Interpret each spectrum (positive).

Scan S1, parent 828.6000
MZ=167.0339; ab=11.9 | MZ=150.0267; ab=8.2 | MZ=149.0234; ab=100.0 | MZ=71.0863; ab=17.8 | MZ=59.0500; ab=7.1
Small ions: 71.0863 C5H11+, 59.0500 C3H7O+. No confident formula. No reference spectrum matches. RT = 40.5 min

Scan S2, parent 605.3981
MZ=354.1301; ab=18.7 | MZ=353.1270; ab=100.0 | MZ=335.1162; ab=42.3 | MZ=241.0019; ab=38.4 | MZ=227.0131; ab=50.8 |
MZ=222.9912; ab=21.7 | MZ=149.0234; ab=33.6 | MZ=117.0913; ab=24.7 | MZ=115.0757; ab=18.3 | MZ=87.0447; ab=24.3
Small ions: 117.0913 C6H13O2+, 115.0757 C6H11O2+, 87.0447 C4H7O2+. No confident formula. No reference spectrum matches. RT = 40.5 min

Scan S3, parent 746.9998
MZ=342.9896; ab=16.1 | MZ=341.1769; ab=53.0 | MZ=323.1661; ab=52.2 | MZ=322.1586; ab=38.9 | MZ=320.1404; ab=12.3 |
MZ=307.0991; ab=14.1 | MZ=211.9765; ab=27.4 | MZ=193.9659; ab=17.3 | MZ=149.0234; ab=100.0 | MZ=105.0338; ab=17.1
No confident formula. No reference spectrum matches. RT = 40.6 min

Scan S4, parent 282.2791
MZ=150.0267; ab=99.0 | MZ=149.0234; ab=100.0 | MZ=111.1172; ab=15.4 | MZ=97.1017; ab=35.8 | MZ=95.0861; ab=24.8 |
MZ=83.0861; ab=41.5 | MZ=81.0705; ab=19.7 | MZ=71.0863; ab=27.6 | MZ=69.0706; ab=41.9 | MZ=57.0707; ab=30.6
Small ions: 111.1172 C8H15+, 97.1017 C7H13+, 95.0861 C7H11+, 83.0861 C6H11+, 81.0705 C6H9+, 71.0863 C5H11+, 69.0706 C5H9+, 57.0707 C4H9+. No confident formula. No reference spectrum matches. RT = 40.6 min

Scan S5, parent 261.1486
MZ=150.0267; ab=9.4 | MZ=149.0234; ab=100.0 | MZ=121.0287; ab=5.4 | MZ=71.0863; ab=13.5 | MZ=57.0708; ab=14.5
Small ions: 71.0863 C5H11+. No confident formula. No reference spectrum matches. RT = 40.6 min

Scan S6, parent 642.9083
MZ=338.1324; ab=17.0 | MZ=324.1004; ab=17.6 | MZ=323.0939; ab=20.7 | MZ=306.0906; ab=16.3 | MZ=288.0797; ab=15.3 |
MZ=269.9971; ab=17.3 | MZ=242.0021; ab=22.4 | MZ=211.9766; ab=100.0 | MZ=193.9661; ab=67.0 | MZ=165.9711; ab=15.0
No confident formula. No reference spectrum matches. RT = 40.6 min

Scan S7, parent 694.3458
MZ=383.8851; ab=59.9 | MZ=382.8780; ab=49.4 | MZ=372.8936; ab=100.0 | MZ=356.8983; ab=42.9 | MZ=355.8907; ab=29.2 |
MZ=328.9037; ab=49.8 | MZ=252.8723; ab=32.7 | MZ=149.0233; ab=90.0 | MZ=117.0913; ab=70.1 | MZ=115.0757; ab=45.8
Small ions: 117.0913 C6H13O2+, 115.0757 C6H11O2+. No confident formula. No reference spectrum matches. RT = 40.7 min

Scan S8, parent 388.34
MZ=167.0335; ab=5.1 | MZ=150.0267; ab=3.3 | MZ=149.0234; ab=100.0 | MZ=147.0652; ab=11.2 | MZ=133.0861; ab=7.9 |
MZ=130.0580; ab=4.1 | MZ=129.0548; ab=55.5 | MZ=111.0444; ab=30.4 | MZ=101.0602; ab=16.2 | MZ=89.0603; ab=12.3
Small ions: 129.0548 C6H9O3+, 111.0444 C6H7O2+, 101.0602 C5H9O2+, 89.0603 C4H9O2+. No confident formula. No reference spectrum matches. RT = 40.7 min

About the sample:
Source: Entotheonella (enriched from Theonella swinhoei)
Instrument: Q Exactive
Study design: Extracts of the marine sponge Theonella swinhoei (yellow chemotype) were compared with extracts of Entotheonella-enriched cell fractions obtained by differential centrifugation. The aim was to show which sponge natural products are associated with the Entotheonella symbiont.
Project: Theonella swinhoei (yellow chemotype) and Entotheonella enriched cell fractions
